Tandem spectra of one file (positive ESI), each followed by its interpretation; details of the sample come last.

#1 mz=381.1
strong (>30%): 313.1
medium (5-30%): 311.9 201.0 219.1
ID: Likely inorganic or metal-containing ion. A better scan would help confirm this. Confidence 0.78. tR 6.9 min. Energy setting: 35.

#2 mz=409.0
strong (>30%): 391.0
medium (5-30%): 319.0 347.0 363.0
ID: Likely inorganic or metal-containing ion. A better scan would help confirm this. Confidence 0.78. tR 9.2 min. Energy setting: 35.

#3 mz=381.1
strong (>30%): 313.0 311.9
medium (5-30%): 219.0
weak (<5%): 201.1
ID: Likely inorganic or metal-containing ion. A better scan would help confirm this. Confidence 0.78. tR 7.0 min. Energy setting: 35.

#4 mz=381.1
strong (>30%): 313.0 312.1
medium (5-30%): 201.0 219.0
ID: Likely inorganic or metal-containing ion. A better scan would help confirm this. Confidence 0.78. tR 6.4 min. Energy setting: 35.

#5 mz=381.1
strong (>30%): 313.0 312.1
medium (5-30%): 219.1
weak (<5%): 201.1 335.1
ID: Likely inorganic or metal-containing ion. A better scan would help confirm this. Confidence 0.78. tR 7.0 min. Energy setting: 35.

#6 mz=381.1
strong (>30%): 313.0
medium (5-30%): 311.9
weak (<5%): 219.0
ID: Likely inorganic or metal-containing ion. Confidence 0.65. tR 7.0 min. Energy setting: 35.

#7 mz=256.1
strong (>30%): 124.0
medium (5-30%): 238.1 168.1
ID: Tentative composition C11H14NO6+. A better scan would help confirm this. tR 7.1 min. Energy setting: 35.

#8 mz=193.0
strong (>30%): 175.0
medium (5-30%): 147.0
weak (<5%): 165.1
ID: Likely inorganic or metal-containing ion. Confidence 0.80. tR 9.2 min. Energy setting: 35.

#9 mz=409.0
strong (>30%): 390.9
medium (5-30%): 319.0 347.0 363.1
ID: Likely inorganic or metal-containing ion. Confidence 0.65. tR 9.1 min. Energy setting: 35.

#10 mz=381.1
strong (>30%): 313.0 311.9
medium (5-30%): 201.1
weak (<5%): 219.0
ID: Likely inorganic or metal-containing ion. Confidence 0.80. tR 6.9 min. Energy setting: 35.

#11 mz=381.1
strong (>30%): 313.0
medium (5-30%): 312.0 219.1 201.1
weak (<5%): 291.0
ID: Likely inorganic or metal-containing ion. Confidence 0.80. tR 6.4 min. Energy setting: 35.

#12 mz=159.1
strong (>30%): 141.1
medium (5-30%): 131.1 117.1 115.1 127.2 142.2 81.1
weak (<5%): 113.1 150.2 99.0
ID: Tentative composition C7H15N2O2+. This spectrum alone may not be enough to confirm it. tR 7.4 min. Energy setting: 35.

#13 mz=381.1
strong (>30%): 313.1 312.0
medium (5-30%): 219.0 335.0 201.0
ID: Likely inorganic or metal-containing ion. A better scan would help confirm this. Confidence 0.78. tR 7.0 min. Energy setting: 35.

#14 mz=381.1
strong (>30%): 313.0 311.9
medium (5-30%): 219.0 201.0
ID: Likely inorganic or metal-containing ion. Confidence 0.65. tR 6.5 min. Energy setting: 35.

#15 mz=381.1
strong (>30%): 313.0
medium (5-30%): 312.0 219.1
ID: Likely inorganic or metal-containing ion. A better scan would help confirm this. Confidence 0.78. tR 6.4 min. Energy setting: 35.

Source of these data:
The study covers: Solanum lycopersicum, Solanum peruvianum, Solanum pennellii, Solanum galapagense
MS platform: LTQ-FT (Thermo Fisher Scientific)
Run details: tissue: fruit; cultivar: LA1777; organism: Solanum habrochaites
Title: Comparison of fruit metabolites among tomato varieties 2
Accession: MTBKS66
